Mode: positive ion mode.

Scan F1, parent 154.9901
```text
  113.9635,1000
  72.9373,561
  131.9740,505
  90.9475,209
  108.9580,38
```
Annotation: Likely inorganic or metal-containing ion. Eluted at 168 s.

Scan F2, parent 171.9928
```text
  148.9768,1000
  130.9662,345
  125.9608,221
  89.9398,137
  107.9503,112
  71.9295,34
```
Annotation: Likely inorganic or metal-containing ion. Eluted at 126 s.

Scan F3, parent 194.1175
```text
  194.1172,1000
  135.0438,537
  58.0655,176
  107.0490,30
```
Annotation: Tentatively (4-carboxyphenyl)methyl-trimethylazanium, C[N+](C)(C)Cc1ccc(C(=O)O)cc1 (C11H16NO2, [M]+). Eluted at 178 s.
Peak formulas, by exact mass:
  58.0655 = C3H8N+ (loss of C8H8O2)
  107.0490 = C7H7O+ (loss of C4H9NO)
  135.0438 = C8H7O2+ (loss of C3H9N)
  194.1172 = C11H16NO2+ precursor
Possible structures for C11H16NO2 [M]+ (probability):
  (4-carboxyphenyl)methyl-trimethylazanium, C[N+](C)(C)Cc1ccc(C(=O)O)cc1 58%
  (3-carboxyphenyl)methyl-trimethylazanium, C[N+](C)(C)Cc1cccc(C(=O)O)c1 6%
  not listed 36%

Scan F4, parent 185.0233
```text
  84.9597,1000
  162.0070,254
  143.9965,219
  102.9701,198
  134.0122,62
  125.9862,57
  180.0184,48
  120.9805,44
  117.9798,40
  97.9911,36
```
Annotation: Probably not a sample metabolite as such: calcium adduct ion, CaC5H9N2O3+. Eluted at 180 s.

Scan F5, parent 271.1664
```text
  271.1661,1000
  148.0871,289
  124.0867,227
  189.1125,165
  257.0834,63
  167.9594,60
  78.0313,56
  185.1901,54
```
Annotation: Best ion formula, uncertain: C14H19N6+. Eluted at 165 s.
Peak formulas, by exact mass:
  124.0867 = C6H10N3+ (loss of C8H9N3)
  148.0871 = C8H10N3+ (loss of C6H9N3)
  189.1125 = C10H13N4+ (loss of C4H6N2)
  271.1661 = C14H19N6+ precursor

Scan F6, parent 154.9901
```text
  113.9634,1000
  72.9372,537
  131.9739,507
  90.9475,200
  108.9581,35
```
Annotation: Likely inorganic or metal-containing ion. Eluted at 146 s.

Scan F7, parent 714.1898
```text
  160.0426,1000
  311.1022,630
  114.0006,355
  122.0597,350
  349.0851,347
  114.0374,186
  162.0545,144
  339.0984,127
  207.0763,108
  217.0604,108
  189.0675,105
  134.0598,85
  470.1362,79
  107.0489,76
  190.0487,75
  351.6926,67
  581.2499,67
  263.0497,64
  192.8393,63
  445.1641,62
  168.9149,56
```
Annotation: C32H36N5O10S2+; most likely C32H35N5O10S2 as [M+H]+. No structure assigned. Class: Peptidomimetics. Eluted at 167 s.
Peak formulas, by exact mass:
  107.0489 = C7H7O+
  114.0006 = C4H4NOS+
  114.0374 = C5H8NS+
  122.0597 = C7H8NO+
  134.0598 = C8H8NO+
  160.0426 = C6H10NO2S+
  162.0545 = C9H8NO2+
  207.0763 = C10H11N2O3+

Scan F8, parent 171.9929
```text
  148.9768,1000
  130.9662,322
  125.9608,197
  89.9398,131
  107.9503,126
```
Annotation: Likely inorganic or metal-containing ion. Eluted at 169 s.

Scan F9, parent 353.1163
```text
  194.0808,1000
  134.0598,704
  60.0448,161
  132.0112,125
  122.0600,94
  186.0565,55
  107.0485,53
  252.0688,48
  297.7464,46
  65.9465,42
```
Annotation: Best ion formula, uncertain: C16H21N2O5S+. Eluted at 130 s.
Peak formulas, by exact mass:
  60.0448 = C2H6NO+
  107.0485 = C7H7O+
  122.0600 = C7H8NO+
  132.0112 = C4H6NO2S+
  134.0598 = C8H8NO+
  194.0808 = C10H12NO3+ (loss of C6H9NO2S)
  252.0688 = C12H14NO3S+ (loss of C4H7NO2)

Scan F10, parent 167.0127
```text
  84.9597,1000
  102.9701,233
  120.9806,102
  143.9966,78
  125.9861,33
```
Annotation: Likely inorganic or metal-containing ion. Eluted at 122 s.

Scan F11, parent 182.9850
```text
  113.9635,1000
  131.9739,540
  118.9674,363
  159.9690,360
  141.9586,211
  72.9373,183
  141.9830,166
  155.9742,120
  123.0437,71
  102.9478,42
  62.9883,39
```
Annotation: Likely inorganic or metal-containing ion. Eluted at 166 s.

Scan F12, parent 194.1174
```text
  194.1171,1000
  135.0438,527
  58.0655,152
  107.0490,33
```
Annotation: Tentatively (4-carboxyphenyl)methyl-trimethylazanium, C[N+](C)(C)Cc1ccc(C(=O)O)cc1 (C11H16NO2, [M]+). Eluted at 147 s.
Peak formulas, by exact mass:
  58.0655 = C3H8N+ (loss of C8H8O2)
  107.0490 = C7H7O+ (loss of C4H9NO)
  135.0438 = C8H7O2+ (loss of C3H9N)
  194.1171 = C11H16NO2+ precursor
Possible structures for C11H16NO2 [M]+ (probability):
  (4-carboxyphenyl)methyl-trimethylazanium, C[N+](C)(C)Cc1ccc(C(=O)O)cc1 58%
  (3-carboxyphenyl)methyl-trimethylazanium, C[N+](C)(C)Cc1cccc(C(=O)O)c1 6%
  not listed 36%

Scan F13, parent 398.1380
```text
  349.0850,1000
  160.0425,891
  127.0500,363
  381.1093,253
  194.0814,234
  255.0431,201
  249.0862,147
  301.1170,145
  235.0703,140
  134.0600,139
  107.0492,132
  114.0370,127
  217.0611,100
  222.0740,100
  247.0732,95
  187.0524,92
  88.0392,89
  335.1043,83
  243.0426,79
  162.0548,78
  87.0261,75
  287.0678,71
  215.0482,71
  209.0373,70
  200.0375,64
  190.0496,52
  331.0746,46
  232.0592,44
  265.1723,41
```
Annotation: Ion formula C17H24N3O6S+; adduct and structure open. Eluted at 127 s.
Peak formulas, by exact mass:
  87.0261 = C4H7S+
  88.0392 = C3H6NO2+
  107.0492 = C7H7O+
  114.0370 = C5H8NS+
  127.0500 = C5H7N2O2+
  134.0600 = C8H8NO+
  160.0425 = C6H10NO2S+
  162.0548 = C9H8NO2+
  190.0496 = C10H8NO3+
  194.0814 = C10H12NO3+
  200.0375 = C8H10NO3S+ (loss of C9H14N2O3)
  209.0373 = C9H9N2O2S+ (loss of C8H15NO4)
  217.0611 = C11H9N2O3+ (loss of C6H15NO3S)
  232.0592 = C4H14N3O6S+ (loss of C13H10)
  235.0703 = C11H11N2O4+ (loss of C6H13NO2S)
  243.0426 = C9H11N2O4S+ (loss of C8H13NO2)
  249.0862 = C12H13N2O4+ (loss of C5H11NO2S)
  255.0431 = C10H11N2O4S+ (loss of C7H13NO2)
  301.1170 = C16H17N2O4+ (loss of CH7NO2S)
  331.0746 = C16H15N2O4S+ (loss of CH9NO2)
  335.1043 = C16H19N2O4S+ (loss of CH5NO2)
  349.0850 = C16H17N2O5S+ (loss of CH7NO)
Possible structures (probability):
  COC(=O)C(NC(=O)C(N)c1ccc(O)cc1)C1NC(C(=O)O)C(C)(C)S1 as [M+H]+ 30%
  COC1(NC(=O)COc2ccccc2)C(=O)N2C(C(=O)O)C(C)(C)SC21 as [M+NH4]+ 9%
  not listed 61%

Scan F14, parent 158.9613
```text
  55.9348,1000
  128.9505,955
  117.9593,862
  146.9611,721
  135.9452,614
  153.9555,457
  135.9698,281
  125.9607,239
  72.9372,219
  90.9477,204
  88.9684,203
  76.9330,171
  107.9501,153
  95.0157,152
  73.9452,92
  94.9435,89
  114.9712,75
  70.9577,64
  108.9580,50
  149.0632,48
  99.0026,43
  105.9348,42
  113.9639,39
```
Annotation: Likely inorganic or metal-containing ion. Eluted at 136 s.

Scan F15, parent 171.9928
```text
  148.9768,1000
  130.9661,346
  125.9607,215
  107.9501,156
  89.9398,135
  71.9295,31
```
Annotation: Likely inorganic or metal-containing ion. Eluted at 146 s.

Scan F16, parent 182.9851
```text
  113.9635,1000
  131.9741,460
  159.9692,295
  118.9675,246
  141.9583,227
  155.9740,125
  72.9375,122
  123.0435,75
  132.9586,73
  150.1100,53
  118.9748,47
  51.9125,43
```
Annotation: Likely inorganic or metal-containing ion. Eluted at 137 s.

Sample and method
Instrument: Q Exactive
Preparation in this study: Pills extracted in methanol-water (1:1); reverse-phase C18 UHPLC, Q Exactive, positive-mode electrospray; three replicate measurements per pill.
Drug class: beta-lactam
Extract: methanol-water (1:1)
Material: drug tablet or capsule
Method: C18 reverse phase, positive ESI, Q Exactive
Treatment: Amoxicillin
Dataset: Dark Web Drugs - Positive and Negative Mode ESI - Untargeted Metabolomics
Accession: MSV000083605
